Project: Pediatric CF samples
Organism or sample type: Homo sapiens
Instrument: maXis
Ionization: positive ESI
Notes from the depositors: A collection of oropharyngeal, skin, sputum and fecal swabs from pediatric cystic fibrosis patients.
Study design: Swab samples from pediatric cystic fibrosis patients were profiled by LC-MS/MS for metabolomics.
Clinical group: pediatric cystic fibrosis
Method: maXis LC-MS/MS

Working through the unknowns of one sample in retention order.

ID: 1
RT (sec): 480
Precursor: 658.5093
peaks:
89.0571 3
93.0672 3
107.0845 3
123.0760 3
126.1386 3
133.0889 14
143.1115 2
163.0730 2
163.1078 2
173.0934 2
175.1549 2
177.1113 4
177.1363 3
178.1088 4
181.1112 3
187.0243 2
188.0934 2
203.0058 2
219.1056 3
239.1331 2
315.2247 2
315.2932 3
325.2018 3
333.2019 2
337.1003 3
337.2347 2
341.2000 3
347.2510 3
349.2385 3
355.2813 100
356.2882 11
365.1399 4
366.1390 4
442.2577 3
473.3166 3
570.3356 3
Ion formula probably C33H72NO11+. This scan alone may not settle the call.

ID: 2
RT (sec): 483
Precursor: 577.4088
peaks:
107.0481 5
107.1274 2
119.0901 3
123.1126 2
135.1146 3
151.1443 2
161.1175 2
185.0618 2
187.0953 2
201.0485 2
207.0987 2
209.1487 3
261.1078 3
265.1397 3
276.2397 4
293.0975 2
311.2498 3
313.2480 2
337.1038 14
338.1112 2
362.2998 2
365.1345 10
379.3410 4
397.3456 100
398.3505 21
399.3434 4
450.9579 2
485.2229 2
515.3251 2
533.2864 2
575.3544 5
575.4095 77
Ion formula probably C34H57O7+. This scan alone may not settle the call.

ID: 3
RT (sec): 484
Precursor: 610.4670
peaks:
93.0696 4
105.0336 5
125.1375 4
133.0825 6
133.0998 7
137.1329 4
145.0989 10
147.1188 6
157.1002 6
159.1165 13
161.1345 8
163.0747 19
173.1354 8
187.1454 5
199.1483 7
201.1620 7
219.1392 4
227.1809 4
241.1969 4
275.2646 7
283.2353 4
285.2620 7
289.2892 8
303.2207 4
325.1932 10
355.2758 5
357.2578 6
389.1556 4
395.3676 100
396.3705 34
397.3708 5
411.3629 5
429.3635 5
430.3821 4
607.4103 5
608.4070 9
Likely formula C35H60O7 ([M+NH4]+, ion C35H64NO7+). Much of the strong signal is not assigned to this ion.

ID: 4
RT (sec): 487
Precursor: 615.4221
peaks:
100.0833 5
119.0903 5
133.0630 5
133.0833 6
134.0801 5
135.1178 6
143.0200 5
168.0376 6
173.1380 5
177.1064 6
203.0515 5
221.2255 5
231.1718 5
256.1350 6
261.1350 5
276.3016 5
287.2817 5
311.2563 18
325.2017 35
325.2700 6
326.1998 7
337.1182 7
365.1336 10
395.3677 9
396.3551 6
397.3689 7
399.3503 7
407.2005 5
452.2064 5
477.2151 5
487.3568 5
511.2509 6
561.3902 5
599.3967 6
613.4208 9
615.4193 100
Ion formula probably C35H60NaO7+. This scan alone may not settle the call.

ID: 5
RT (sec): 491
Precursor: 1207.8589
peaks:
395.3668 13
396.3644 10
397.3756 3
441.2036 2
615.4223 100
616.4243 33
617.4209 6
Ion formula probably C70H120NaO14+. Another ion of the same compound would help confirm this. Much of the strong signal is not assigned to this ion.

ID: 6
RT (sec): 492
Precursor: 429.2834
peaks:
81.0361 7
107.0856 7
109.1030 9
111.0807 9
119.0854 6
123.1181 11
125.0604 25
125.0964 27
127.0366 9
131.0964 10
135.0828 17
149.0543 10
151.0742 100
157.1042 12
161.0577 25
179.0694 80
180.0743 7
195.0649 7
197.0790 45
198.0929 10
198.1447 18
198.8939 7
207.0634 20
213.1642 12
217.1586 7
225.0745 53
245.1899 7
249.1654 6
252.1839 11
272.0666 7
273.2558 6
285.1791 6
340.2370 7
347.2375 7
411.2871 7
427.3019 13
Ion formula probably C23H41O7+. Another ion of the same compound would help confirm this. Confidence 0.53.
Assigned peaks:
  107.0856: C8H11+
  111.0807: C7H11O+
  119.0854: C9H11+
  125.0964: C8H13O+
  151.0742: C9H11O2+
  179.0694: C10H11O3+
  195.0649: C10H11O4+
  213.1642: C16H21+
  217.1586: C15H21O+
  225.0745: C11H13O5+
  273.2558: C20H33+

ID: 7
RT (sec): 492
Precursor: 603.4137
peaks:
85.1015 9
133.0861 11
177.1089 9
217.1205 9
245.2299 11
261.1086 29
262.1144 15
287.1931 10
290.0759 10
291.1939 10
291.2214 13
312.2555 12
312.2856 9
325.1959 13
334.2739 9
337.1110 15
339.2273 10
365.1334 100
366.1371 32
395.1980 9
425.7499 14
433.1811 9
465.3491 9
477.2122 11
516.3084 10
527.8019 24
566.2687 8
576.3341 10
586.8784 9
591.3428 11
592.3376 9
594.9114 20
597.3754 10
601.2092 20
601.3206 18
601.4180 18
Low-mass fragments fit 133.0861 C6H13O3+, 85.1015 C6H13+.

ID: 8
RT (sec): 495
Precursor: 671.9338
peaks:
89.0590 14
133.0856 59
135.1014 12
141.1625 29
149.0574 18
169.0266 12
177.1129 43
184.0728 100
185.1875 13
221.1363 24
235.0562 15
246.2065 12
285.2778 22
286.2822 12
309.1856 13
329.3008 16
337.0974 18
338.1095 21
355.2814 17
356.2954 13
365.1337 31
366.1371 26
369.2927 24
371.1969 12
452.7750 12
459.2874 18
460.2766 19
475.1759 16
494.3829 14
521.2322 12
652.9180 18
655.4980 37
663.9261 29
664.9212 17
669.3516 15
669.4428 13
Low-mass fragments fit 135.1014 C6H15O3+, 133.0856 C6H13O3+, 89.0590 C4H9O2+. Possible markers: 133.0856 (polyethylene glycol unit).
